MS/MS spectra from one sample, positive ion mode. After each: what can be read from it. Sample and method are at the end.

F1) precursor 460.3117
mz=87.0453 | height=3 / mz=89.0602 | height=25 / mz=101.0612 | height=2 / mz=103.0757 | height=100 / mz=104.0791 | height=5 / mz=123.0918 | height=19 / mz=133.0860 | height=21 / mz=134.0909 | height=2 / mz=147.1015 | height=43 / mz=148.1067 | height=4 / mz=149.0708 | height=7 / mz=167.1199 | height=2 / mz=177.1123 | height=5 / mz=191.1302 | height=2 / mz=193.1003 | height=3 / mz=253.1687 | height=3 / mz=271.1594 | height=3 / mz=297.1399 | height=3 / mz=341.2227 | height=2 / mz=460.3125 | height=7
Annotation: Tentatively COCCOCCOCCOCCOCCOCCOCCOCCOCCOC (C20H42O10, [M+NH4]+). Likely class: Organooxygen compounds. Retention 3.0 min.
Annotated peaks: 89.0602 C4H9O2+ | 103.0757 C5H11O2+ | 147.1015 C7H15O3+ | 177.1123 C8H17O4+ | 460.3125 precursor
Ranked candidates for C20H42O10 [M+NH4]+: COCCOCCOCCOCCOCCOCCOCCOCCOCCOC (0.66) | not listed (0.34)

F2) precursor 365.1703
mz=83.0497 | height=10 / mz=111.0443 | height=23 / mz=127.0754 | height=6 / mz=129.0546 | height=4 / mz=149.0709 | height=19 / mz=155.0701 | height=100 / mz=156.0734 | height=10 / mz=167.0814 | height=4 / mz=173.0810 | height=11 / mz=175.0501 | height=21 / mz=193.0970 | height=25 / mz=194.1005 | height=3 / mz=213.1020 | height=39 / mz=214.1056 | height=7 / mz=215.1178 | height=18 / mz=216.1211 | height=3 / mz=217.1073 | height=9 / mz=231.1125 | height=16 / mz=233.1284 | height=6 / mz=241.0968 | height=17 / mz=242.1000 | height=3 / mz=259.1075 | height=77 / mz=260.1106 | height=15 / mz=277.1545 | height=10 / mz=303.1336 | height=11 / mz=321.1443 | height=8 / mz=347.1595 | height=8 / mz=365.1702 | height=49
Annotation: C18H25N2O6+; most likely C18H24N2O6 as [M+H]+. No structure assigned. Retention 3.0 min.
Annotated peaks: 83.0497 C5H7O+ | 111.0443 C6H7O2+ | 127.0754 C7H11O2+ | 129.0546 C6H9O3+ | 149.0709 C8H9N2O+ | 167.0814 C8H11N2O2+ (loss of C10H14O4) | 173.0810 C8H13O4+ (loss of C10H12N2O2) | 175.0501 C9H7N2O2+ (loss of C9H18O4) | 193.0970 C10H13N2O2+ (loss of C8H12O4) | 213.1020 C13H13N2O+ (loss of C5H12O5) | 215.1178 C13H15N2O+ (loss of C5H10O5) | 217.1073 C10H17O5+ (loss of C8H8N2O) | 231.1125 C13H15N2O2+ (loss of C5H10O4) | 233.1284 C13H17N2O2+ (loss of C5H8O4) | 259.1075 C14H15N2O3+ (loss of C4H10O3) | 277.1545 C15H21N2O3+ (loss of C3H4O3) | 303.1336 C16H19N2O4+ (loss of C2H6O2) | 321.1443 C16H21N2O5+ (loss of C2H4O) | 347.1595 C18H23N2O5+ (loss of H2O) | 365.1702 precursor

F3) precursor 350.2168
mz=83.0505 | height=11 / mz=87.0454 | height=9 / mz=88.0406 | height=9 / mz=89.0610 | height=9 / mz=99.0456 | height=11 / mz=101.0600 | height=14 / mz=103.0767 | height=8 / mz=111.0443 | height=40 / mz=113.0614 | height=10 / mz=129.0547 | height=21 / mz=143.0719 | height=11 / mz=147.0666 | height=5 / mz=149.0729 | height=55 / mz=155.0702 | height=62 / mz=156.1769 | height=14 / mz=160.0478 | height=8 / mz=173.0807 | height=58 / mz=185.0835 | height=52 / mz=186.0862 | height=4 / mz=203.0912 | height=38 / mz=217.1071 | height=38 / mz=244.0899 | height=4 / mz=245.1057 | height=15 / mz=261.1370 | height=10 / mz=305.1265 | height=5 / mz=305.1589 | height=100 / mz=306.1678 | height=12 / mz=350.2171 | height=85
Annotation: Mass differences fit C2H7N to 305.1589. Formula candidates: C16H32NO7+, score 0.53. If C16H32NO7+: fragments: 305.1589 C14H25O7+, 217.1071 C10H17O5+, 203.0912 C9H15O5+, 173.0807 C8H13O4+, 147.0666 C6H11O4+, 143.0719 C7H11O3+, 129.0547 C6H9O3+, 113.0614 C6H9O2+, 111.0443 C6H7O2+, 103.0767 C5H11O2+, 101.0600 C5H9O2+, 99.0456 C5H7O2+, 89.0610 C4H9O2+, 87.0454 C4H7O2+, 83.0505 C5H7O+. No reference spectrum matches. Retention 3.0 min.

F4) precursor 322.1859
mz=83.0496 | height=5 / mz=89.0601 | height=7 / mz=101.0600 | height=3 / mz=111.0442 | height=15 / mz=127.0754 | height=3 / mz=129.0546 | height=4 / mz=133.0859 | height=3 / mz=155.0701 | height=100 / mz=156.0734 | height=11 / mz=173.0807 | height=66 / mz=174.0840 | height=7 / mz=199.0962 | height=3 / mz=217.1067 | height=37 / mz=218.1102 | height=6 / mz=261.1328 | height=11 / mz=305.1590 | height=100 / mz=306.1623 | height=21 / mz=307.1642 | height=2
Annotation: Tentatively 1,4,7,10,13-pentaoxacyclononadecane-14,19-dione, O=C1CCCCC(=O)OCCOCCOCCOCCO1 (C14H24O7, [M+NH4]+). Retention 3.0 min.
Annotated peaks: 83.0496 C5H7O+ | 89.0601 C4H9O2+ | 111.0442 C6H7O2+ | 129.0546 C6H9O3+ (loss of C8H19NO4) | 173.0807 C8H13O4+ (loss of C6H15NO3) | 217.1067 C10H17O5+ (loss of C4H11NO2) | 261.1328 C12H21O6+ (loss of C2H7NO) | 305.1590 C14H25O7+ (loss of NH3)
Ranked candidates for C14H24O7 [M+NH4]+: 1,4,7,10,13-pentaoxacyclononadecane-14,19-dione, O=C1CCCCC(=O)OCCOCCOCCOCCO1 (0.52) | not listed (0.48)

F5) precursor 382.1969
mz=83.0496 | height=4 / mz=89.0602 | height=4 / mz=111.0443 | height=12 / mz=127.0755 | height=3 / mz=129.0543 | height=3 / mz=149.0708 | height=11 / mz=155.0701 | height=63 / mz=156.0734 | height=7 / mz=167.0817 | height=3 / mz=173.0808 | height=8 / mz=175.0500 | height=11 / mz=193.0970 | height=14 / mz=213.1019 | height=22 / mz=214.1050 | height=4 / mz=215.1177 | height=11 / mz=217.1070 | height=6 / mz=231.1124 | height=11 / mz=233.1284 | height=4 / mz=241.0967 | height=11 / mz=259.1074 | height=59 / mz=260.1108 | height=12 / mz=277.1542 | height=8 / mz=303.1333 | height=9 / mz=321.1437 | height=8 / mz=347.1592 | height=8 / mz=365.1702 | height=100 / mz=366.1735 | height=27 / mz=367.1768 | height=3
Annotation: Tentative composition C18H28N3O6+. This scan alone may not settle the call. Retention 3.0 min.
Annotated peaks: 111.0443 C6H7O2+ | 149.0708 C8H9N2O+ | 173.0808 C8H13O4+ | 175.0500 C9H7N2O2+ | 193.0970 C10H13N2O2+ (loss of C8H15NO4) | 215.1177 C13H15N2O+ (loss of C5H13NO5) | 217.1070 C10H17O5+ (loss of C8H11N3O) | 231.1124 C13H15N2O2+ (loss of C5H13NO4) | 233.1284 C13H17N2O2+ (loss of C5H11NO4) | 277.1542 C15H21N2O3+ (loss of C3H7NO3) | 303.1333 C16H19N2O4+ (loss of C2H9NO2) | 321.1437 C16H21N2O5+ (loss of C2H7NO) | 347.1592 C18H23N2O5+ (loss of H2O + NH3) | 365.1702 C18H25N2O6+ (loss of NH3)

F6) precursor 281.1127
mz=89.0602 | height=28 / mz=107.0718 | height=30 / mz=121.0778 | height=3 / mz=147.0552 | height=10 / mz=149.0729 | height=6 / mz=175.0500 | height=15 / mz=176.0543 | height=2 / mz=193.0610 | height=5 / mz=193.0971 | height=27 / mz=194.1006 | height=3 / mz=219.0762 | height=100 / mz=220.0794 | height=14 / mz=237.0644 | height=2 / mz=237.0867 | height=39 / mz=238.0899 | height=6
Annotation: Tentative composition C13H17N2O5+. Likely class: Benzene and substituted derivatives. This scan alone may not settle the call. Retention 3.0 min.
Annotated peaks: 89.0602 C4H9O2+ (loss of C9H8N2O3) | 107.0718 C4H11O3+ (loss of C9H6N2O2) | 147.0552 C8H7N2O+ (loss of C5H10O4) | 149.0729 C8H9N2O+ (loss of C5H8O4) | 175.0500 C9H7N2O2+ (loss of C4H10O3) | 193.0610 C9H9N2O3+ (loss of C4H8O2) | 193.0971 C10H13N2O2+ (loss of C3H4O3) | 219.0762 C11H11N2O3+ (loss of C2H6O2) | 237.0867 C11H13N2O4+ (loss of C2H4O)
Ranked candidates: Cc1ccc(NC(=O)OCCO)cc1NC(=O)OCCO as [M+H-H2O]+ (0.27) | C=COC(=O)Nc1cc(NC(=O)OCCO)ccc1C as [M+H]+ (in silico) (0.03) | not listed (0.70)

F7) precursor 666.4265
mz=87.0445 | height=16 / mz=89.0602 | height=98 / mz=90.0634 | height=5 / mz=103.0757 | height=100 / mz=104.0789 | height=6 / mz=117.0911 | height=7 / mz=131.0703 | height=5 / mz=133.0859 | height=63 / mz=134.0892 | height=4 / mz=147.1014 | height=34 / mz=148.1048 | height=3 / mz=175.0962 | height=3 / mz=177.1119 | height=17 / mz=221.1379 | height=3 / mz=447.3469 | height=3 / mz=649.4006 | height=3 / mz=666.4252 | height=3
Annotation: Likely COCCOCCOCCOCCOCCOCCOCCOCCOCCOCCOCCOCCOCCOCCO (C29H60O15, [M+NH4]+). Likely class: Organooxygen compounds. Retention 3.0 min.
Annotated peaks: 87.0445 C4H7O2+ | 89.0602 C4H9O2+ | 103.0757 C5H11O2+ (piece *CCOCCOC) | 117.0911 C6H13O2+ | 131.0703 C6H11O3+ | 147.1014 C7H15O3+ (piece *CCOCCOCCOC) | 177.1119 C8H17O4+ | 666.4252 precursor
Ranked candidates for C29H60O15 [M+NH4]+: COCCOCCOCCOCCOCCOCCOCCOCCOCCOCCOCCOCCOCCOCCO (0.72) | not listed (0.28)

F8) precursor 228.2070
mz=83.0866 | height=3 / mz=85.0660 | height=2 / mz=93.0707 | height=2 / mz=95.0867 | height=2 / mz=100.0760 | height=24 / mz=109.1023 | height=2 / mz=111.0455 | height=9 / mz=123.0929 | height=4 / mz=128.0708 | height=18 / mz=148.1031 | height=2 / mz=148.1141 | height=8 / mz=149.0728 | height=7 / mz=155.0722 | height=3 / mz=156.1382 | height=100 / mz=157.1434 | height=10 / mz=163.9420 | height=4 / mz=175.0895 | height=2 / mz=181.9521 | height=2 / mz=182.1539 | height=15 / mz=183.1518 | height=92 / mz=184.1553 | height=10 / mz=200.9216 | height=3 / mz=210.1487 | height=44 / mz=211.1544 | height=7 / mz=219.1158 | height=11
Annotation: Tentative composition C12H26N3O+. Retention 3.0 min.

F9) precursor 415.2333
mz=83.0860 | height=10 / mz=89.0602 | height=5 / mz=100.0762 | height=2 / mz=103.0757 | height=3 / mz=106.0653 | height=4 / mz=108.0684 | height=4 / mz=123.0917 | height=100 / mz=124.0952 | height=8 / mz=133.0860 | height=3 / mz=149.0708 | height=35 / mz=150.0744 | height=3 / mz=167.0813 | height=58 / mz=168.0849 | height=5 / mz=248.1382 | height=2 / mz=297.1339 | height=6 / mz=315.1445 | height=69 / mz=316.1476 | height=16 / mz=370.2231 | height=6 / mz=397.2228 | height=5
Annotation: Tentative composition C22H31N4O4+. Retention 3.0 min.
Annotated peaks: 83.0860 C6H11+ | 123.0917 C7H11N2+ | 149.0708 C8H9N2O+ | 167.0813 C8H11N2O2+ | 297.1339 C16H17N4O2+ (loss of C6H14O2) | 315.1445 C16H19N4O3+ (loss of C6H12O) | 397.2228 C22H29N4O3+ (loss of H2O)

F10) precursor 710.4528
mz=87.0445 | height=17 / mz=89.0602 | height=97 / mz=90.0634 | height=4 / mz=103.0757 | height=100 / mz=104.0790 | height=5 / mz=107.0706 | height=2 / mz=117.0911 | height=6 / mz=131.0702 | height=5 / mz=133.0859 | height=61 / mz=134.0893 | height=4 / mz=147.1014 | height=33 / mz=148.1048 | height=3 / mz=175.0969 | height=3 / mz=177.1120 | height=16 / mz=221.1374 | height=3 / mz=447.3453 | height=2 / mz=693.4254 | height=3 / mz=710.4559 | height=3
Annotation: Tentatively COCCOCCOCCOCCOCCOCCOCCOCCOCCOCCOCCOCCOCCOCCOCCO (C31H64O16, [M+NH4]+). Likely class: Organooxygen compounds. Retention 3.1 min.
Annotated peaks: 87.0445 C4H7O2+ | 89.0602 C4H9O2+ | 103.0757 C5H11O2+ | 117.0911 C6H13O2+ | 131.0702 C6H11O3+ | 147.1014 C7H15O3+ | 177.1120 C8H17O4+ | 710.4559 precursor
Ranked candidates for C31H64O16 [M+NH4]+: COCCOCCOCCOCCOCCOCCOCCOCCOCCOCCOCCOCCOCCOCCOCCO (0.62) | not listed (0.38)

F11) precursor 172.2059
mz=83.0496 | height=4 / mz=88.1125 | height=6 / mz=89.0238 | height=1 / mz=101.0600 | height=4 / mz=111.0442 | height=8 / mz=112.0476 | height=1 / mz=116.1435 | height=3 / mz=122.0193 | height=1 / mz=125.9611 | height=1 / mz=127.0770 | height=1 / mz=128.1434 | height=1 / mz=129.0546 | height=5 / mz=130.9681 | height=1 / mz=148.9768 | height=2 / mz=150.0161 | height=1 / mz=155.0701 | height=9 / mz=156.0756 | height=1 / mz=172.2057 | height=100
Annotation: Tentative composition C11H26N+. This spectrum alone may not be enough to confirm it. Retention 3.1 min.

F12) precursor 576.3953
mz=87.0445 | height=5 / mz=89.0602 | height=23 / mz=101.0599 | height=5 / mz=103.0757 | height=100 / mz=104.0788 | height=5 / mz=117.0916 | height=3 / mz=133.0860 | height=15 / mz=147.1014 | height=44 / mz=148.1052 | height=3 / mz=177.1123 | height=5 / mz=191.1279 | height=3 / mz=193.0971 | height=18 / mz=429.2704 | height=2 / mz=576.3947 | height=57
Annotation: C26H58NO12+; most likely C26H54O12 as [M+NH4]+. No structure assigned. Likely class: Organooxygen compounds. Retention 3.1 min.
Annotated peaks: 87.0445 C4H7O2+ | 89.0602 C4H9O2+ | 101.0599 C5H9O2+ | 103.0757 C5H11O2+ | 147.1014 C7H15O3+ | 177.1123 C8H17O4+ | 576.3947 precursor
Ranked candidates for C26H54O12 [M+NH4]+: COCCOCCOCCOCCOCCOCCOCCOCCOCCOCCOCCOC(C)C (0.47) | CCCOCCOCCOCCOCCOCCOCCOCCOCCOCCOCCOCCOC (0.10) | CCOCCOCCOCCOCCOCCOCCOCCOCCOCCOCCOCCOCC (0.03) | not listed (0.40)

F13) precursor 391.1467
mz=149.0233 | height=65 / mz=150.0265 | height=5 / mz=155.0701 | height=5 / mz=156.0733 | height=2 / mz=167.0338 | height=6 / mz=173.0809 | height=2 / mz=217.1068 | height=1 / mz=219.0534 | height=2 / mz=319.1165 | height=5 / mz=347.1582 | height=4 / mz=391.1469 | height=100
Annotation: Formula candidates: C14H23N4O9+, score 0.08. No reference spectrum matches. Retention 3.1 min.

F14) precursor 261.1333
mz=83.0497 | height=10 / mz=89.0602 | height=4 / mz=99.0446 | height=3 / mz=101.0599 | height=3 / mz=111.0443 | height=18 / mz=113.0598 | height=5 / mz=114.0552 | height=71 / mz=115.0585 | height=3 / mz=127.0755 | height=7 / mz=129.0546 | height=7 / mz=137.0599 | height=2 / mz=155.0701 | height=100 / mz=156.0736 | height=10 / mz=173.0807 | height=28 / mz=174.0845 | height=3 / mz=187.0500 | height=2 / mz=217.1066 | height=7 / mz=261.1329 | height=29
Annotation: Tentatively 1,4,7,10-tetraoxacyclohexadecane-11,16-dione, O=C1CCCCC(=O)OCCOCCOCCO1 (C12H20O6, [M+H]+). Retention 3.1 min.
Annotated peaks: 83.0497 C5H7O+ (loss of C7H14O5) | 89.0602 C4H9O2+ (loss of C8H12O4) | 111.0443 C6H7O2+ (loss of C6H14O4) | 113.0598 C6H9O2+ (loss of C6H12O4) | 127.0755 C7H11O2+ (loss of C5H10O4) | 129.0546 C6H9O3+ (loss of C6H12O3) | 173.0807 C8H13O4+ (loss of C4H8O2) | 217.1066 C10H17O5+ (loss of C2H4O) | 261.1329 precursor
Ranked candidates for C12H20O6 [M+H]+: 1,4,7,10-tetraoxacyclohexadecane-11,16-dione, O=C1CCCCC(=O)OCCOCCOCCO1 (0.54) | not listed (0.46)

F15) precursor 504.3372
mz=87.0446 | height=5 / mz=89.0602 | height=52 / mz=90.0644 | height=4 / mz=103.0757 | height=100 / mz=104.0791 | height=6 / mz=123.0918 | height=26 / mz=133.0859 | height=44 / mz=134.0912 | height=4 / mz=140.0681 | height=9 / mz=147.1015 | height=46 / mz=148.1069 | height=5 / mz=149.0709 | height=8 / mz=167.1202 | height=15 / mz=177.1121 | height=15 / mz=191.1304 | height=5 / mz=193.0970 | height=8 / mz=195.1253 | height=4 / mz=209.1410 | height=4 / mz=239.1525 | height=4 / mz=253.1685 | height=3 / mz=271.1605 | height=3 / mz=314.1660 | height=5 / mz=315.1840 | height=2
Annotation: C22H50NO11+; most likely C22H46O11 as [M+NH4]+. No structure assigned. Likely class: Organooxygen compounds. Retention 3.1 min.
Annotated peaks: 87.0446 C4H7O2+ | 89.0602 C4H9O2+ | 103.0757 C5H11O2+ | 147.1015 C7H15O3+ | 177.1121 C8H17O4+
Ranked candidates for C22H46O11 [M+NH4]+: COCCOCCOCCOCCOCCOCCOCCOCCOCCOCCOC (0.27) | not listed (0.73)

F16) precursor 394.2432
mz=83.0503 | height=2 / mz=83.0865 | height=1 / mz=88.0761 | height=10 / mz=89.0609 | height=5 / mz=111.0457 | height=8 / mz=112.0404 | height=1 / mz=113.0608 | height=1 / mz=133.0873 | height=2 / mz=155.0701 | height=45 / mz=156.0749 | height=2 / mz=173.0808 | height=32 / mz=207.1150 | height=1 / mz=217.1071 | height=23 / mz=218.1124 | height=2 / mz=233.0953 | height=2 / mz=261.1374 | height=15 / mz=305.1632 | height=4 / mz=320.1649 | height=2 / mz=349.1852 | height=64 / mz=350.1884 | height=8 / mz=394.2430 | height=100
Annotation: Tentative composition C18H36NO8+. This scan alone may not settle the call. Retention 3.1 min.
Annotated peaks: 88.0761 C4H10NO+ | 89.0609 C4H9O2+ | 111.0457 C6H7O2+ | 173.0808 C8H13O4+ | 217.1071 C10H17O5+ (loss of C8H19NO3) | 349.1852 C16H29O8+ (loss of C2H7N) | 394.2430 precursor

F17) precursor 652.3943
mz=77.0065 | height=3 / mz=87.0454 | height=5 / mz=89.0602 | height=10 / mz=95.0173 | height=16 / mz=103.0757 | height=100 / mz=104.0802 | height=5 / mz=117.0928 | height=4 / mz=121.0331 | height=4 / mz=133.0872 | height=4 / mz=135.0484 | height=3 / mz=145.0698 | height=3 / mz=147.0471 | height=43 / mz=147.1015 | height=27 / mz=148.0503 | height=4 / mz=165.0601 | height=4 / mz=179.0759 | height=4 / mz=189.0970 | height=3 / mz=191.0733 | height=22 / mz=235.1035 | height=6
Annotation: Tentative composition C28H62NO13S+. Retention 3.1 min.
Annotated peaks: 87.0454 C4H7O2+ | 89.0602 C4H9O2+ | 95.0173 C2H7O2S+ | 103.0757 C5H11O2+ | 117.0928 C6H13O2+ | 121.0331 C4H9O2S+ | 147.0471 C6H11O2S+ | 147.1015 C7H15O3+ | 165.0601 C6H13O3S+ | 191.0733 C8H15O3S+

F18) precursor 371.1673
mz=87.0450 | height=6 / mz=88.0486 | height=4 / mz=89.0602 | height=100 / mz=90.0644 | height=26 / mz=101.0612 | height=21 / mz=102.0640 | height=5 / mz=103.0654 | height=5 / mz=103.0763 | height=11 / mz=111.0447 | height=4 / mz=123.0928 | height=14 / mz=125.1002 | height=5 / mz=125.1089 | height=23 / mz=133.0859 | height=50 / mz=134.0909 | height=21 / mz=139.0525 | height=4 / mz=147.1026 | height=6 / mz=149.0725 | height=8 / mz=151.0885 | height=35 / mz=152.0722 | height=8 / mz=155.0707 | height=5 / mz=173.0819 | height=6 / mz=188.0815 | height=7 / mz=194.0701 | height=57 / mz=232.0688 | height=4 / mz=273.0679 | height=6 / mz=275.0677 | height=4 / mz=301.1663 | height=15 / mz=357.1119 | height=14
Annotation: C16H28NaO8+; most likely C16H28O8 as [M+Na]+. No structure assigned. Another ion of the same compound would help confirm this. Retention 3.1 min.
Annotated peaks: 87.0450 C4H7O2+ | 89.0602 C4H9O2+ | 101.0612 C5H9O2+ | 103.0763 C5H11O2+ | 111.0447 C6H7O2+ | 147.1026 C7H15O3+ | 173.0819 C8H13O4+ (loss of C8H15NaO4) | 301.1663 C15H25O6+ (loss of CH3NaO2)

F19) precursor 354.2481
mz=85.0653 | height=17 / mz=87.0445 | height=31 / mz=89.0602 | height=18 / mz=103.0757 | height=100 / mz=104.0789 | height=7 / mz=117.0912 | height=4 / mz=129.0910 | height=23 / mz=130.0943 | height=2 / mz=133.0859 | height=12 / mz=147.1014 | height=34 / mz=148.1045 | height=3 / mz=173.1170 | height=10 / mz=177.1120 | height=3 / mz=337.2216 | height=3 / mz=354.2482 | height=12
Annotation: C16H36NO7+; most likely C16H32O7 as [M+NH4]+. No structure assigned. Likely class: Organooxygen compounds. Retention 3.1 min.
Annotated peaks: 85.0653 C5H9O+ | 87.0445 C4H7O2+ | 89.0602 C4H9O2+ | 103.0757 C5H11O2+ | 117.0912 C6H13O2+ | 129.0910 C7H13O2+ | 147.1014 C7H15O3+ | 173.1170 C9H17O3+ (loss of C7H19NO4) | 354.2482 precursor

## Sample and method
Sample origin: Homo sapiens
Mass spectrometer: Q Exactive
Preparation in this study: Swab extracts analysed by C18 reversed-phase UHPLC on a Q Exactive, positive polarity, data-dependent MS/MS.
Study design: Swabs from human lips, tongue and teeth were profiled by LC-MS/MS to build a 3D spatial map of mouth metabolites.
Method: C18 RP-UHPLC, Q Exactive, positive mode
Material: mouth swab
Title: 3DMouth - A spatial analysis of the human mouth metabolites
